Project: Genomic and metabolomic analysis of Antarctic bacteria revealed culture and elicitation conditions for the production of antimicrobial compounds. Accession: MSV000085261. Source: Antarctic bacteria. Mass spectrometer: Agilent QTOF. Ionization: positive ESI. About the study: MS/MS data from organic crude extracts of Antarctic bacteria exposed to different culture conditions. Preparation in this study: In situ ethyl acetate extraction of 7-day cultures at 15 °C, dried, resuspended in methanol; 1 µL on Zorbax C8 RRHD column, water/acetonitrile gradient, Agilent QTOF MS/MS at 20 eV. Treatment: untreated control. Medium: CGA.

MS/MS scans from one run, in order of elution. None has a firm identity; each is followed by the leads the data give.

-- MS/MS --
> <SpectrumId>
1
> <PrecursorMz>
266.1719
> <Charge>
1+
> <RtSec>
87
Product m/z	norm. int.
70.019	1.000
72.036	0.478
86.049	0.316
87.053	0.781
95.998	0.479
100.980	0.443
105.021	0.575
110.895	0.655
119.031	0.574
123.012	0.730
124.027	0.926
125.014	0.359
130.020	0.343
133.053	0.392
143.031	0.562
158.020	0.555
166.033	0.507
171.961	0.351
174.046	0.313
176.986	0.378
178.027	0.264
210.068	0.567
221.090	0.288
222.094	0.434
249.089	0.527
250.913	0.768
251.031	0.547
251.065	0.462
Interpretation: Tentative composition C15H24NO3+. A better scan would help confirm this. Some main peaks are unassigned, so the spectrum may be mixed.

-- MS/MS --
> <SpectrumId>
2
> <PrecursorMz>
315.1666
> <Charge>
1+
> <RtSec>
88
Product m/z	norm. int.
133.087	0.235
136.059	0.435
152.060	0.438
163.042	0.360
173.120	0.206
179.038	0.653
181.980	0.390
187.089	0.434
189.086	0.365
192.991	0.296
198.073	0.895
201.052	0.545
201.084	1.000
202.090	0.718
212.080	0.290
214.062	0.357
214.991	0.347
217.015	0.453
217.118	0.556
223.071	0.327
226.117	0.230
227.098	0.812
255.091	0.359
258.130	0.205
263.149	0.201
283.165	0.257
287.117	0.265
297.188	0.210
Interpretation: Not annotated.

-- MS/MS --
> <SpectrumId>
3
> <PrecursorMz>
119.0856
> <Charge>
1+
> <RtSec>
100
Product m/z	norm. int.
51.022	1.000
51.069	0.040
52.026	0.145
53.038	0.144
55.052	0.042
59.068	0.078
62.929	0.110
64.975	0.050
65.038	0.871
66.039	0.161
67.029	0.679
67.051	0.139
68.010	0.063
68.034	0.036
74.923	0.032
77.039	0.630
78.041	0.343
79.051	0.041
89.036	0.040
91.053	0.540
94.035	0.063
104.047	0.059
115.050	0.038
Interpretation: Composition C9H11+; not identified further. A better scan would help confirm this. Estimated probability 0.98.
Fragment ions: 91.053 C7H7+ loss of C2H4; 77.039 C6H5+ loss of C3H6; 65.038 C5H5+ loss of C4H6; 53.038 C4H5+ loss of C5H6; 51.022 C4H3+ loss of C5H8

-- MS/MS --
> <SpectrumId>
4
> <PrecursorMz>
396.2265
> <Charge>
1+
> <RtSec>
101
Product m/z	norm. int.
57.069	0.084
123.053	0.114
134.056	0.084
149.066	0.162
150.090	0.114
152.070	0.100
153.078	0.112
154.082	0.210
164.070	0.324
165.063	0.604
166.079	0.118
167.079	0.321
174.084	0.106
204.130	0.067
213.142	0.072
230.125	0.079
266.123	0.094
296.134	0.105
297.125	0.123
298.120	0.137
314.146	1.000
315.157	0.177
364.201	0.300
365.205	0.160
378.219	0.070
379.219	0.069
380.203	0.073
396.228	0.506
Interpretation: Neutral losses: CH4O to 364.201. By mass alone: 57.069 C4H9+.

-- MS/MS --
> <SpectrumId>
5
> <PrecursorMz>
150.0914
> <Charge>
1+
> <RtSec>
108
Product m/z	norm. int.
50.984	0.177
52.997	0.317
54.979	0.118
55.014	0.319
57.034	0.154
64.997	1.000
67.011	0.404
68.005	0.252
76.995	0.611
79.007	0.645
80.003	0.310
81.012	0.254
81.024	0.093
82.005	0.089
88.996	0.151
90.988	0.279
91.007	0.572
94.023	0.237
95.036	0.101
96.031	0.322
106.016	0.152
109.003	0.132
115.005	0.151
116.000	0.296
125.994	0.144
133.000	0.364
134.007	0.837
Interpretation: Tentative composition C9H12NO+. A better scan would help confirm this. Some main peaks are unassigned, so the spectrum may be mixed.

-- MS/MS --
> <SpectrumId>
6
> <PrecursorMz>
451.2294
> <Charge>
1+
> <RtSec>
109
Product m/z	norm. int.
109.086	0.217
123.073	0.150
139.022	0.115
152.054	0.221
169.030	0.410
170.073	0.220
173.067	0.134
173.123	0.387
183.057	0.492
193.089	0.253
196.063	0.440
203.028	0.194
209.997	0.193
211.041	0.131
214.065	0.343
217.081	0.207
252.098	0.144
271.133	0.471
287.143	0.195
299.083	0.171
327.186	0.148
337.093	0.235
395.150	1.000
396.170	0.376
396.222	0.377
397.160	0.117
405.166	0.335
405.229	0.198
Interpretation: Composition C22H36NaO8+; not identified further. This ion alone may not settle the call. Some main peaks are unassigned, so the spectrum may be mixed.

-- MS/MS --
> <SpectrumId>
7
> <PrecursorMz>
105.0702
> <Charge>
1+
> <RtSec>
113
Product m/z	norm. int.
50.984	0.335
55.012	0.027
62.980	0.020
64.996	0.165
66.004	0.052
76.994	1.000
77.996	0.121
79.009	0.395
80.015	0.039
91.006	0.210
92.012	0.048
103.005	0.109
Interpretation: Composition C8H9+; not identified further. A better scan would help confirm this. Some main peaks are unassigned, so the spectrum may be mixed.

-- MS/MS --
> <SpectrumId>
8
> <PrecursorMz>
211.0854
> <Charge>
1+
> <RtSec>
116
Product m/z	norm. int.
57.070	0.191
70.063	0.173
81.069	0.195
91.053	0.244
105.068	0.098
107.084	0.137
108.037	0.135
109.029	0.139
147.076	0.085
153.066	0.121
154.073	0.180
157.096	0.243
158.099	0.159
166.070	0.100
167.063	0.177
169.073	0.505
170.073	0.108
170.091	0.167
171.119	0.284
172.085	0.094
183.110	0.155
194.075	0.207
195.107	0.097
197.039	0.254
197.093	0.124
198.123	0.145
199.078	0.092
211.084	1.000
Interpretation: Composition C13H11N2O+; not identified further. A better scan would help confirm this. Some main peaks are unassigned, so the spectrum may be mixed.

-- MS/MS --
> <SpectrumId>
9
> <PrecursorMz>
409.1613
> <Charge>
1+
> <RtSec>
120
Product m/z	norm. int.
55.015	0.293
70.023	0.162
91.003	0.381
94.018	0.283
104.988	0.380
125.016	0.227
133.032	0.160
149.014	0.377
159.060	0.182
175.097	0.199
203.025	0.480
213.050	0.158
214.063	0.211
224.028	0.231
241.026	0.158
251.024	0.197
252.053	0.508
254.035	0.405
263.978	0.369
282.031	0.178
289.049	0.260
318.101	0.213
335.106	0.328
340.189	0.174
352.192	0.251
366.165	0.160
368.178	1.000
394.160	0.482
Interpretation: Tentative composition C22H26NaO6+. A better scan would help confirm this. Some main peaks are unassigned, so the spectrum may be mixed.

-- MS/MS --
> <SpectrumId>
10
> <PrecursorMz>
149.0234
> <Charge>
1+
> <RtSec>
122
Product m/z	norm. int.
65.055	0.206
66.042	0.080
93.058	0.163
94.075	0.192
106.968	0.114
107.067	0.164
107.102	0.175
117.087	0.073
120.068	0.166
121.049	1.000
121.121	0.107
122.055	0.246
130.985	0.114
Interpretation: Tentative composition C8H5O3+. A better scan would help confirm this.

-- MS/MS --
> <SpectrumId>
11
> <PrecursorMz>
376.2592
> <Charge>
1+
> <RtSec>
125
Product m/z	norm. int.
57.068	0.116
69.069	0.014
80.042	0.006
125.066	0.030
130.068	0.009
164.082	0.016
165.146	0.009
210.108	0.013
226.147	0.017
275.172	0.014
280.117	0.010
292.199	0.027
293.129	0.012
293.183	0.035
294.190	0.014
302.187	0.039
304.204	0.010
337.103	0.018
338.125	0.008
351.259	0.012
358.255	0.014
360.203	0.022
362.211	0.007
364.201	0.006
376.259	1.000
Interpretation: [M+H]+ of C21H33N3O3; best candidate, uncertain: CC(C)(C)C(=O)Nc1cc(NC(=O)C(C)(C)C)cc(NC(=O)C(C)(C)C)c1. Estimated probability 0.66.
Possible structures for C21H33N3O3 [M+H]+ (probability): CC(C)(C)C(=O)Nc1cc(NC(=O)C(C)(C)C)cc(NC(=O)C(C)(C)C)c1: 0.66; not listed: 0.34
Fragment ions: 376.259 C21H34N3O3+ precursor; 304.204 C17H26N3O2+ loss of C4H8O; 302.187 C17H24N3O2+ loss of C4H10O; 293.183 C16H25N2O3+ loss of C5H9N; 292.199 C16H26N3O2+ loss of C5H8O; 164.082 C8H10N3O+; 69.069 C5H9+; 57.068 C4H9+

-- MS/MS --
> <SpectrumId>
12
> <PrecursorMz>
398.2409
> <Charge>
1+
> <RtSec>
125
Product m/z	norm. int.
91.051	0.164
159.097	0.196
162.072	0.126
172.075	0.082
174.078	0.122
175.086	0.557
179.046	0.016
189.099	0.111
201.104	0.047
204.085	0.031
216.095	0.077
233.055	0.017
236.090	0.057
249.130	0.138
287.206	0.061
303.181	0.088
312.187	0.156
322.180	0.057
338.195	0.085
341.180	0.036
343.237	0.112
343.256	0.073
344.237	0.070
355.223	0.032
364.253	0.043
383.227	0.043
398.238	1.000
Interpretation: Likely CC(C)(C)C(=O)Nc1cc(NC(=O)C(C)(C)C)cc(NC(=O)C(C)(C)C)c1 (C21H33N3O3, [M+Na]+). This ion alone may not settle the call. Estimated probability 0.70.
Fragment ions: 398.238 C21H33N3NaO3+ precursor; 341.180 C18H26N2NaO3+ loss of C3H7N; 287.206 C16H28N2NaO+ loss of C5H5NO2; 189.099 C9H14N2NaO+; 175.086 C10H11N2O+; 172.075 C11H10NO+

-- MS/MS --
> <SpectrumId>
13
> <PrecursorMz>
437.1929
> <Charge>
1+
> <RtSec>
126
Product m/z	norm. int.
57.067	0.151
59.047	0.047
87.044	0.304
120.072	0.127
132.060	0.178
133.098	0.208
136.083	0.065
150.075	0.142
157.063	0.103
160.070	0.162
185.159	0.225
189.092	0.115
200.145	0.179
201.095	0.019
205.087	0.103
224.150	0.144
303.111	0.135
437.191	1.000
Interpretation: Tentative composition C24H30NaO6+. This ion alone may not settle the call.

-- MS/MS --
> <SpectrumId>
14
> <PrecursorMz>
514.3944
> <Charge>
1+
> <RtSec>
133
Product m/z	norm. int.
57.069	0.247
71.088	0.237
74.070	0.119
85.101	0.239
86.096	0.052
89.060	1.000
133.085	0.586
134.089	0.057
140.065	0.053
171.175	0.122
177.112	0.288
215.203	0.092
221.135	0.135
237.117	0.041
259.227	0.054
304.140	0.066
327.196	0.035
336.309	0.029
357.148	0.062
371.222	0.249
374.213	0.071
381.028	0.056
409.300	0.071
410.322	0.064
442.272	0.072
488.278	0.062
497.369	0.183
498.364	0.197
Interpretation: [M+NH4]+ of C25H52O9; best candidate, uncertain: CCCCCCCCCOCCOCCOCCOCCOCCOCCOCCOCCO. A better scan would help confirm this. Estimated probability 0.62.
Possible structures for C25H52O9 [M+NH4]+ (probability): CCCCCCCCCOCCOCCOCCOCCOCCOCCOCCOCCO: 0.62; not listed: 0.38
Fragment ions: 498.364 C24H52NO9+ loss of CH4; 497.369 C25H53O9+ loss of NH3; 410.322 C24H44NO4+ loss of CH12O5; 259.227 C15H31O3+; 177.112 C8H17O4+; 171.175 C11H23O+; 133.085 C6H13O3+; 89.060 C4H9O2+; 85.101 C6H13+; 57.069 C4H9+

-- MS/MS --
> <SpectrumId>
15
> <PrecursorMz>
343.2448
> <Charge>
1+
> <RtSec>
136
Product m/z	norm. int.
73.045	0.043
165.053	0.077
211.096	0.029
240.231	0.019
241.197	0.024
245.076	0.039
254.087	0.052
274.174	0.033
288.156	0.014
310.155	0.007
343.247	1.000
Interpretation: Composition C17H36NaO5+; not identified further. This ion alone may not settle the call.

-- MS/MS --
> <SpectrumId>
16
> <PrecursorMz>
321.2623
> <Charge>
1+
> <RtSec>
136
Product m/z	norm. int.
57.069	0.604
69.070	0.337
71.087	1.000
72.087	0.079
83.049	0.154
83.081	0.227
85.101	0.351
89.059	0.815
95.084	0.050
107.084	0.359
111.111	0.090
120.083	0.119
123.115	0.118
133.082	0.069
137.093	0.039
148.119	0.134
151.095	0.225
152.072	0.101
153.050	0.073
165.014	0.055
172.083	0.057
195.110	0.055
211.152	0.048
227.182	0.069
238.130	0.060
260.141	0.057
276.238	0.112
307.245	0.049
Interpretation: Tentative formulas, best first: C17H37O5+ 0.65; C18H33N4O+ 0.08. Top candidate: [M+H]+ of C17H36O5. Under C17H37O5+: main product ions: 307.245 C16H35O5+, 151.095 C6H15O4+, 123.115 C9H15+, 107.084 C8H11+, 85.101 C6H13+, 83.049 C5H7O+, 71.087 C5H11+, 69.070 C5H9+, 57.069 C4H9+.

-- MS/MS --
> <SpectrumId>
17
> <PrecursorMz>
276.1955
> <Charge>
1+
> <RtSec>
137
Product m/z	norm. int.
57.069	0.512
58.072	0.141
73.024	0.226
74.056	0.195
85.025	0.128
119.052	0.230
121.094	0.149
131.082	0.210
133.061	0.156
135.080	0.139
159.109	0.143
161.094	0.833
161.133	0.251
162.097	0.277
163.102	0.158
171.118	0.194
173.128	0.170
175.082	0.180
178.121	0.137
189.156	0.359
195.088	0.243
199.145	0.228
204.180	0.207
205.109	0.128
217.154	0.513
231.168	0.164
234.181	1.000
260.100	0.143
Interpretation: Tentative composition C17H26NO2+. Some main peaks are unassigned, so the spectrum may be mixed.

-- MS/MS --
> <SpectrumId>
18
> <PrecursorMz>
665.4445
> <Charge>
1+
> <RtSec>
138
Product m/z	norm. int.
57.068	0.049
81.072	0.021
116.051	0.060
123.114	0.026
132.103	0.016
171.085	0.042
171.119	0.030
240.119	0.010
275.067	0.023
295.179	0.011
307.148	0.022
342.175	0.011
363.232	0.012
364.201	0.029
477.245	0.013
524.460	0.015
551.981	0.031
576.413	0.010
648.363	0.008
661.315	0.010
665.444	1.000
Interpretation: Tentative composition C32H66NaO12+. This ion alone may not settle the call.

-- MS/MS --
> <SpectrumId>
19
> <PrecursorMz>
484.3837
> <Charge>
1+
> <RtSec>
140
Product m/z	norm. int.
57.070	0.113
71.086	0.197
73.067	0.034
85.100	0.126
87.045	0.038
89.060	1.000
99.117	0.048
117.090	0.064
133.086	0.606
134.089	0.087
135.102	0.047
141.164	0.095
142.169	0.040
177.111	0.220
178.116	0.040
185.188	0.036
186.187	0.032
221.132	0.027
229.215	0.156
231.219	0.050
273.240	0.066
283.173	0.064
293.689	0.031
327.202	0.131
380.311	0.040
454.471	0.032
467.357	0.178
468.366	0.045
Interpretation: [M+NH4]+ of C24H50O8; a weak lead is CCCCCCCCCCOCCOCCOCCOCCOCCOCCOCCO or something close to it. Likely class: Organooxygen compounds. Estimated probability 0.66.
Possible structures for C24H50O8 [M+NH4]+ (probability): CCCCCCCCCCOCCOCCOCCOCCOCCOCCOCCO: 0.66; not listed: 0.34
Fragment ions: 467.357 C24H51O8+ loss of NH3; 327.202 C14H31O8+ loss of C10H23N; 283.173 C12H27O7+; 229.215 C14H29O2+; 177.111 C8H17O4+; 141.164 C10H21+; 135.102 C6H15O3+; 133.086 C6H13O3+; 117.090 C6H13O2+; 99.117 C7H15+; 89.060 C4H9O2+; 85.100 C6H13+; 71.086 C5H11+; 57.070 C4H9+
